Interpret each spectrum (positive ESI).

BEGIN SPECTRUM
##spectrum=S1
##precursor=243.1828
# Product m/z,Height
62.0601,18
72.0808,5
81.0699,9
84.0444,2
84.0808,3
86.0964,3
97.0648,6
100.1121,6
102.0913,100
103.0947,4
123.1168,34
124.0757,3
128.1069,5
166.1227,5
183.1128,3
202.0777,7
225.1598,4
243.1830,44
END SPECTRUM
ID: Small ions: 123.1168 C9H15+, 102.0913 C5H12NO+, 100.1121 C6H14N+, 81.0699 C6H9+, 62.0601 C2H8NO+. Retention 2.4 min.

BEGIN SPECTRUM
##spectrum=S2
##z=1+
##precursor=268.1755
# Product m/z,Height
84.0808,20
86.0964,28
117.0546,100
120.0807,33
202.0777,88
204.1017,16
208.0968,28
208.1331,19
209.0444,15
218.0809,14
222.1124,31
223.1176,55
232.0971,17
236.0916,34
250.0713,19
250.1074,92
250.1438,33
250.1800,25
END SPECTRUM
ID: Tentative composition C11H26NO6+. The call may need more than this one scan. Retention 2.7 min.

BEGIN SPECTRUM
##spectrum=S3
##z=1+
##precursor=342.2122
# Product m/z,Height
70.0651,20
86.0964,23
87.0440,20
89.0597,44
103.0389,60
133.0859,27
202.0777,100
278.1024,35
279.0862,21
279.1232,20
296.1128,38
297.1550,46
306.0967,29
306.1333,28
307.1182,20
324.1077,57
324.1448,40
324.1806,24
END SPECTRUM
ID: Composition C14H32NO8+; not identified further. This scan alone may not settle the call. Retention 2.7 min.

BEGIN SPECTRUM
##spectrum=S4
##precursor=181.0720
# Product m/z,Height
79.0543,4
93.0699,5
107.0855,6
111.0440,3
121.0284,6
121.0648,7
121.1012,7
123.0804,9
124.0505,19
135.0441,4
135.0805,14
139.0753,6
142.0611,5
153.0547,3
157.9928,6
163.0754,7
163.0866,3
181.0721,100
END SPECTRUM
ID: Ion C7H9N4O2+, likely [M+H]+ of C7H8N4O2; structure open. Retention 2.4 min.

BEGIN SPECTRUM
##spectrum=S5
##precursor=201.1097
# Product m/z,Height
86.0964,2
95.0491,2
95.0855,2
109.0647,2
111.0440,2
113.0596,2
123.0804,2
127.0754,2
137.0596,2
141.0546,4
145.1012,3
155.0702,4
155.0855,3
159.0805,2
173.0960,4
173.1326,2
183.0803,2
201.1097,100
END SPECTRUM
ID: Small ions: 155.0702 C8H11O3+, 141.0546 C7H9O3+, 127.0754 C7H11O2+. Retention 2.5 min.

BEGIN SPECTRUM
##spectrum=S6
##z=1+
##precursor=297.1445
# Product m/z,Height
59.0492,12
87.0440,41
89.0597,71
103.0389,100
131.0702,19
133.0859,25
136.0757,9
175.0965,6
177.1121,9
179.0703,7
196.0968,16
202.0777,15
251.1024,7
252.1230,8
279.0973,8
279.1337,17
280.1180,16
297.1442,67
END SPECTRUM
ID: Likely magnesium adduct ion: MgC10H26N2O4Cl+. Retention 2.7 min.

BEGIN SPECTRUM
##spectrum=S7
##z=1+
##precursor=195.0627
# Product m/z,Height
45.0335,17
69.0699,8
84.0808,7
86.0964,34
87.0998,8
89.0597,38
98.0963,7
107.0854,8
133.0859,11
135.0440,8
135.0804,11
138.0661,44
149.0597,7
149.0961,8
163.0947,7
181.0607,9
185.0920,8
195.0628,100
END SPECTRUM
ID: Small ions: 138.0661 C6H8N3O+, 89.0597 C4H9O2+, 69.0699 C5H9+, 45.0335 C2H5O+. Commonly read as 89.0597 (polyethylene glycol unit), though other structures fit. Retention 2.4 min.

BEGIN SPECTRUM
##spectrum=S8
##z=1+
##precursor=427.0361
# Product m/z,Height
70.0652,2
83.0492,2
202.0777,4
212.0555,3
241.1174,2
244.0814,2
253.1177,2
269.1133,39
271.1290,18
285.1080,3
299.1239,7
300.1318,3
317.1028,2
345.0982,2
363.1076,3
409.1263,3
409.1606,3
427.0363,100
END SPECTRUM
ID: Small ions: 83.0492 C5H7O+, 70.0652 C4H8N+. Retention 2.6 min.

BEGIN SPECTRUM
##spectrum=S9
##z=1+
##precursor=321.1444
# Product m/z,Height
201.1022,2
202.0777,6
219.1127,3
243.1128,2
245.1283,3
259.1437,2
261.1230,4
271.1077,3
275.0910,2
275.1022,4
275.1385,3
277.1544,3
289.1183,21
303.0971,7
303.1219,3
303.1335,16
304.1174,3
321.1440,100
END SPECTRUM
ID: Composition C16H21N2O5+; not identified further. This scan alone may not settle the call. Retention 2.7 min.
Fragment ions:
- m/z 201.1022 C12H13N2O+ (loss of C4H8O4)
- m/z 219.1127 C12H15N2O2+ (loss of C4H6O3)
- m/z 243.1128 C14H15N2O2+ (loss of C2H6O3)
- m/z 245.1283 C14H17N2O2+ (loss of C2H4O3)
- m/z 259.1437 C15H19N2O2+ (loss of CH2O3)
- m/z 261.1230 C14H17N2O3+ (loss of C2H4O2)
- m/z 271.1077 C15H15N2O3+ (loss of CH6O2)
- m/z 275.0910 C15H15O5+ (loss of CH6N2)
- m/z 275.1022 C14H15N2O4+ (loss of C2H6O)
- m/z 275.1385 C15H19N2O3+ (loss of CH2O2)
- m/z 277.1544 C15H21N2O3+ (loss of CO2)
- m/z 289.1183 C15H17N2O4+ (loss of CH4O)
- m/z 303.1335 C16H19N2O4+ (loss of H2O)
- m/z 304.1174 C16H18NO5+ (loss of NH3)
- m/z 321.1440 precursor

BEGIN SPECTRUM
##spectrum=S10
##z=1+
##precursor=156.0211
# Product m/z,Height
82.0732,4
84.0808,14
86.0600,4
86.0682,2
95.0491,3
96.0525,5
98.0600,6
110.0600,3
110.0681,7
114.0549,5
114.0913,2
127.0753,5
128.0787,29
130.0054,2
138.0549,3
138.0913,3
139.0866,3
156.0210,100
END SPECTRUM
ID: Small ions: 95.0491 C6H7O+. Retention 2.4 min.

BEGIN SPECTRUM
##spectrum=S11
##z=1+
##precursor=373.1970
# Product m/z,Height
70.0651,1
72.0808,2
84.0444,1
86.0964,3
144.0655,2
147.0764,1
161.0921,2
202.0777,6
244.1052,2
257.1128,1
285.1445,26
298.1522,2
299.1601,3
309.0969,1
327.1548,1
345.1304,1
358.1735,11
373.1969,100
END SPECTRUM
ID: Ion C17H29N2O7+, likely [M+H]+ of C17H28N2O7; structure open. Likely class: Carboxylic acids and derivatives. This scan alone may not settle the call. Retention 2.5 min.
Fragment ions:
- m/z 72.0808 C4H10N+
- m/z 86.0964 C5H12N+
- m/z 144.0655 C6H10NO3+
- m/z 147.0764 C5H11N2O3+
- m/z 161.0921 C6H13N2O3+
- m/z 285.1445 C13H21N2O5+ (loss of C4H8O2)
- m/z 299.1601 C14H23N2O5+ (loss of C3H6O2)
- m/z 327.1548 C15H23N2O6+ (loss of C2H6O)
- m/z 358.1735 C16H26N2O7+•
- m/z 373.1969 precursor

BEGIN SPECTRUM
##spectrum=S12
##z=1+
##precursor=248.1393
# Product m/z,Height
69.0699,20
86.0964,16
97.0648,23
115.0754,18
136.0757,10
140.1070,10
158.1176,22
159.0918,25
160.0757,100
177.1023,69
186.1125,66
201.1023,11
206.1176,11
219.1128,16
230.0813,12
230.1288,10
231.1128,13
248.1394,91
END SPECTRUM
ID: Tentatively 3-amino-N-[2-(5-hydroxy-1H-indol-3-yl)ethyl]propanamide, NCCC(=O)NCCc1c[nH]c2ccc(O)cc12 or a related isomer (C13H17N3O2, [M+H]+). This scan alone may not settle the call. Retention 2.6 min.
Chance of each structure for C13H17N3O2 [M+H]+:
- 3-amino-N-[2-(5-hydroxy-1H-indol-3-yl)ethyl]propanamide, NCCC(=O)NCCc1c[nH]c2ccc(O)cc12 (0.15)
- not listed (0.85)
Fragment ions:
- m/z 69.0699 C5H9+ (loss of C8H9N3O2)
- m/z 86.0964 C5H12N+ (loss of C8H6N2O2)
- m/z 97.0648 C6H9O+ (loss of C7H9N3O)
- m/z 115.0754 C6H11O2+ (loss of C7H7N3)
- m/z 136.0757 C8H10NO+ (loss of C5H8N2O)
- m/z 140.1070 C8H14NO+ (loss of C5H4N2O)
- m/z 159.0918 C10H11N2+ (loss of C3H7NO2)
- m/z 160.0757 C10H10NO+ (loss of C3H8N2O)
- m/z 177.1023 C10H13N2O+ (loss of C3H5NO)
- m/z 201.1023 C12H13N2O+ (loss of CH5NO)
- m/z 206.1176 C12H16NO2+ (loss of CH2N2)
- m/z 219.1128 C12H15N2O2+ (loss of CH3N)
- m/z 230.1288 C13H16N3O+ (loss of H2O)
- m/z 231.1128 C13H15N2O2+ (loss of NH3)
- m/z 248.1394 precursor

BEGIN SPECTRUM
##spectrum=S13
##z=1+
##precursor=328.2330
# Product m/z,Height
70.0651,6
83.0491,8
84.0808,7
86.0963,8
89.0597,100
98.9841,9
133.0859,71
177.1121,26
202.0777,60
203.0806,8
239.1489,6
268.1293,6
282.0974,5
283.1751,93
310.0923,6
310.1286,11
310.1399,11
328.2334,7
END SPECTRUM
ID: [M+NH4]+ of C14H30O7; best candidate, uncertain: CCOCCOCCOCCOCCOCCOCCO. Likely class: Organooxygen compounds. Retention 2.7 min.
Chance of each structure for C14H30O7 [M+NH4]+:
- CCOCCOCCOCCOCCOCCOCCO (0.58)
- not listed (0.42)
Fragment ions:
- m/z 83.0491 C5H7O+
- m/z 89.0597 C4H9O2+
- m/z 133.0859 C6H13O3+ (loss of C8H21NO4)
- m/z 177.1121 C8H17O4+ (loss of C6H17NO3)
- m/z 239.1489 C10H23O6+ (loss of C4H11NO)
- m/z 283.1751 C12H27O7+ (loss of C2H7N)
- m/z 328.2334 precursor

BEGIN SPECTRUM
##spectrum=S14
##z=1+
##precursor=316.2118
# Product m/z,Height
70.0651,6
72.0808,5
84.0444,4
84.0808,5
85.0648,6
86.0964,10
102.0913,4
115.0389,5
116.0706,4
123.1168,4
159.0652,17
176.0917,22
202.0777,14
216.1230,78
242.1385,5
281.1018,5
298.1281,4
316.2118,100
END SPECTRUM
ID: [M+H]+ of C16H29NO5; best candidate, uncertain: COC(=O)CCC(=O)OCCN1C(C)(C)CC(O)CC1(C)C. Retention 2.7 min.
Chance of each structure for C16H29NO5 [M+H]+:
- COC(=O)CCC(=O)OCCN1C(C)(C)CC(O)CC1(C)C (0.61)
- C=C(CC(=O)OC)OOCCN1C(C)(C)CC(O)CC1(C)C (0.06)
- COC(=O)CCC(=O)OCCN1C(C)(C)CCC(O)C1(C)C (0.03)
- not listed (0.30)
Fragment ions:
- m/z 70.0651 C4H8N+
- m/z 72.0808 C4H10N+
- m/z 84.0444 C4H6NO+
- m/z 84.0808 C5H10N+
- m/z 85.0648 C5H9O+
- m/z 86.0964 C5H12N+
- m/z 102.0913 C5H12NO+
- m/z 115.0389 C5H7O3+
- m/z 116.0706 C5H10NO2+
- m/z 123.1168 C9H15+ (loss of C7H15NO5)
- m/z 159.0652 C7H11O4+ (loss of C9H19NO)
- m/z 176.0917 C7H14NO4+ (loss of C9H16O)
- m/z 216.1230 C10H18NO4+ (loss of C6H12O)
- m/z 242.1385 C12H20NO4+ (loss of C4H10O)
- m/z 316.2118 precursor

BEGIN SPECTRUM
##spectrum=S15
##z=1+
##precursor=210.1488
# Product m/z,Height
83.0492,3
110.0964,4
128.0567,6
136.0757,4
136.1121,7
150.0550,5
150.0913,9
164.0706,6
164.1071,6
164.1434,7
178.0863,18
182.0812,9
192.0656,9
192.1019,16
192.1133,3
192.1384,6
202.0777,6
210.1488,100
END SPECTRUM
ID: Tentative composition C12H20NO2+. Retention 2.5 min.

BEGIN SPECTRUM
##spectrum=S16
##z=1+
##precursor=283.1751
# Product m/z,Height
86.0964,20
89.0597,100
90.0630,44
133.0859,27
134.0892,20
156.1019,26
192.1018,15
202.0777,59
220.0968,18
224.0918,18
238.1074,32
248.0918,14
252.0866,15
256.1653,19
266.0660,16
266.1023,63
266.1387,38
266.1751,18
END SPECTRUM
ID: Small ions: 156.1019 C8H14NO2+, 133.0859 C6H13O3+, 89.0597 C4H9O2+, 86.0964 C5H12N+. Commonly read as 133.0859 (polyethylene glycol unit), 89.0597 (polyethylene glycol unit), 86.0964 (leucine or isoleucine immonium), though other structures fit. Retention 2.7 min.

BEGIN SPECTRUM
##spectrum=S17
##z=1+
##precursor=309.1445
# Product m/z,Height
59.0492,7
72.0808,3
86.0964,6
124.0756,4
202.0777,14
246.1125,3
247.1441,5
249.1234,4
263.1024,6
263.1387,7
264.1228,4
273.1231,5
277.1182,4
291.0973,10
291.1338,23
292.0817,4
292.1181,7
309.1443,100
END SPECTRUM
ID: Tentative composition C15H21N2O5+. Retention 2.5 min.
Fragment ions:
- m/z 59.0492 C3H7O+
- m/z 72.0808 C4H10N+
- m/z 86.0964 C5H12N+
- m/z 124.0756 C7H10NO+ (loss of C8H11NO4)
- m/z 246.1125 C14H16NO3+ (loss of CH5NO2)
- m/z 247.1441 C14H19N2O2+ (loss of CH2O3)
- m/z 249.1234 C13H17N2O3+ (loss of C2H4O2)
- m/z 263.1024 C13H15N2O4+ (loss of C2H6O)
- m/z 263.1387 C14H19N2O3+ (loss of CH2O2)
- m/z 264.1228 C14H18NO4+ (loss of CH3NO)
- m/z 273.1231 C15H17N2O3+ (loss of 2 H2O)
- m/z 277.1182 C14H17N2O4+ (loss of CH4O)
- m/z 291.1338 C15H19N2O4+ (loss of H2O)
- m/z 292.1181 C15H18NO5+ (loss of NH3)
- m/z 309.1443 precursor

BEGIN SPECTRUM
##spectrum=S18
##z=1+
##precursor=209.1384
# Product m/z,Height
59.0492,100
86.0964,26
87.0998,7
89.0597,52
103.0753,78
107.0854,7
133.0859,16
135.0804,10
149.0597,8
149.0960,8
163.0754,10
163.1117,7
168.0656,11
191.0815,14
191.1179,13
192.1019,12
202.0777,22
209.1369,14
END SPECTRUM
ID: Small ions: 133.0859 C6H13O3+, 103.0753 C5H11O2+, 89.0597 C4H9O2+, 86.0964 C5H12N+, 59.0492 C3H7O+. Commonly read as 133.0859 (polyethylene glycol unit), 89.0597 (polyethylene glycol unit), 86.0964 (leucine or isoleucine immonium), though other structures fit. Retention 2.6 min.

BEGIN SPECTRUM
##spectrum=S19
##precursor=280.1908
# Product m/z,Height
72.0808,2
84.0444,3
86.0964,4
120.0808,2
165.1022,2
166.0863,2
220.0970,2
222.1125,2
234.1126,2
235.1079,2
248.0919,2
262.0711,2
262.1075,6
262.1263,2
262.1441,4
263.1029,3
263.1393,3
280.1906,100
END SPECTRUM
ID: Tentative composition C16H26NO3+. This scan alone may not settle the call. Retention 2.6 min.

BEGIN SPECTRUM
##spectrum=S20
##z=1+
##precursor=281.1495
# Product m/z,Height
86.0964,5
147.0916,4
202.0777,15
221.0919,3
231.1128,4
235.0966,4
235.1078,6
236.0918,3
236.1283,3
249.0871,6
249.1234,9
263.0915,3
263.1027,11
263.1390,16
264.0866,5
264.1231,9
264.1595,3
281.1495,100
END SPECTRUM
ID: Composition C14H21N2O4+; not identified further. This scan alone may not settle the call. Retention 2.6 min.
Fragment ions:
- m/z 86.0964 C5H12N+ (loss of C9H9NO4)
- m/z 147.0916 C9H11N2+ (loss of C5H10O4)
- m/z 221.0919 C11H13N2O3+ (loss of C3H8O)
- m/z 231.1128 C13H15N2O2+ (loss of CH6O2)
- m/z 235.0966 C13H15O4+ (loss of CH6N2)
- m/z 235.1078 C12H15N2O3+ (loss of C2H6O)
- m/z 236.0918 C12H14NO4+ (loss of C2H7N)
- m/z 236.1283 C13H18NO3+ (loss of CH3NO)
- m/z 249.1234 C13H17N2O3+ (loss of CH4O)
- m/z 263.1390 C14H19N2O3+ (loss of H2O)
- m/z 264.1231 C14H18NO4+ (loss of NH3)
- m/z 281.1495 precursor

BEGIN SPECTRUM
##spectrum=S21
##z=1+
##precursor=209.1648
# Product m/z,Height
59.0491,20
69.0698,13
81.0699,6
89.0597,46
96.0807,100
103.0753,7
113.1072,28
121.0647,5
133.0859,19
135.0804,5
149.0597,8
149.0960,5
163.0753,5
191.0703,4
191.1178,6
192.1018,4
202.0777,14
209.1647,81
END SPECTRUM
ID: Tentative composition C12H21N2O+. Retention 2.4 min.
Fragment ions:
- m/z 59.0491 C3H7O+ (loss of C9H14N2)
- m/z 69.0698 C5H9+ (loss of C7H12N2O)
- m/z 81.0699 C6H9+ (loss of C6H12N2O)
- m/z 96.0807 C6H10N+ (loss of C6H11NO)
- m/z 113.1072 C6H13N2+ (loss of C6H8O)
- m/z 121.0647 C8H9O+ (loss of C4H12N2)
- m/z 135.0804 C9H11O+ (loss of C3H10N2)
- m/z 149.0960 C10H13O+ (loss of C2H8N2)
- m/z 209.1647 precursor

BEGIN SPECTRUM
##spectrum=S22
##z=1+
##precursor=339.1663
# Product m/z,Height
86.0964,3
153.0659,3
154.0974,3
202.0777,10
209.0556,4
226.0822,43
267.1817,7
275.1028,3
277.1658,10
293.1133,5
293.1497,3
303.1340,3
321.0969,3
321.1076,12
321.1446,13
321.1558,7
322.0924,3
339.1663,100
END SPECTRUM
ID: Tentative composition C15H23N4O5+. Retention 2.4 min.
Fragment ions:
- m/z 86.0964 C5H12N+
- m/z 153.0659 C7H9N2O2+ (loss of C8H14N2O3)
- m/z 154.0974 C7H12N3O+ (loss of C8H11NO4)
- m/z 209.0556 C9H9N2O4+ (loss of C6H14N2O)
- m/z 226.0822 C9H12N3O4+ (loss of C6H11NO)
- m/z 267.1817 C13H23N4O2+ (loss of C2O3)
- m/z 275.1028 C14H15N2O4+ (loss of CH8N2O)
- m/z 277.1658 C14H21N4O2+ (loss of CH2O3)
- m/z 293.1133 C14H17N2O5+ (loss of CH6N2)
- m/z 321.1558 C15H21N4O4+ (loss of H2O)
- m/z 339.1663 precursor

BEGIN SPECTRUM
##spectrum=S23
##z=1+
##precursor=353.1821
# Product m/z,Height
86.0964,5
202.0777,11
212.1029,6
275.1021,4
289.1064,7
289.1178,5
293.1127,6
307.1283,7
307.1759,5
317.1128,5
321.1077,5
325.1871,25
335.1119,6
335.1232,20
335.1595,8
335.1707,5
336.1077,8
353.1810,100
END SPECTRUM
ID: Tentative composition C16H25N4O5+. Retention 2.7 min.
Fragment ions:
- m/z 86.0964 C5H12N+
- m/z 212.1029 C9H14N3O3+ (loss of C7H11NO2)
- m/z 275.1021 C14H15N2O4+ (loss of C2H10N2O)
- m/z 289.1064 C14H15N3O4+•
- m/z 289.1178 C15H17N2O4+ (loss of CH8N2O)
- m/z 293.1127 C14H17N2O5+ (loss of C2H8N2)
- m/z 307.1283 C15H19N2O5+ (loss of CH6N2)
- m/z 307.1759 C15H23N4O3+ (loss of CH2O2)
- m/z 325.1871 C15H25N4O4+ (loss of CO)
- m/z 335.1707 C16H23N4O4+ (loss of H2O)
- m/z 353.1810 precursor

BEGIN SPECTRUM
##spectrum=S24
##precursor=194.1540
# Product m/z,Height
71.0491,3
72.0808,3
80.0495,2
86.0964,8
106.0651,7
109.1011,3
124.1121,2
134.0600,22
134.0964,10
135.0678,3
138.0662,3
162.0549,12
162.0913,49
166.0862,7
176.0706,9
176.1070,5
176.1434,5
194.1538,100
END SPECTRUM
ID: Ion C12H20NO+, likely [M+H]+ of C12H19NO; structure open. Retention 2.4 min.

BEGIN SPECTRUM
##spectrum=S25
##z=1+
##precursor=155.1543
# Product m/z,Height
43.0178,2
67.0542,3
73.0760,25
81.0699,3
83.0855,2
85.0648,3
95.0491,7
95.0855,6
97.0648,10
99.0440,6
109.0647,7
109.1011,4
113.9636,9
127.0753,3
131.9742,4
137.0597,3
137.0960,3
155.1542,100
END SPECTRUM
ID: Ion C9H19N2+, likely [M+H]+ of C9H18N2; structure open. Retention 2.7 min.

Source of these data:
Source given for the study: environmental samples
Study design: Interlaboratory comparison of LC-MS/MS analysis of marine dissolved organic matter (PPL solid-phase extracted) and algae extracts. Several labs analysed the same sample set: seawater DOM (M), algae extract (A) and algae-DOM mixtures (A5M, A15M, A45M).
Method: laboratory 19
Extract: PPL solid-phase extraction
Material: marine dissolved organic matter, PPL extract
Title: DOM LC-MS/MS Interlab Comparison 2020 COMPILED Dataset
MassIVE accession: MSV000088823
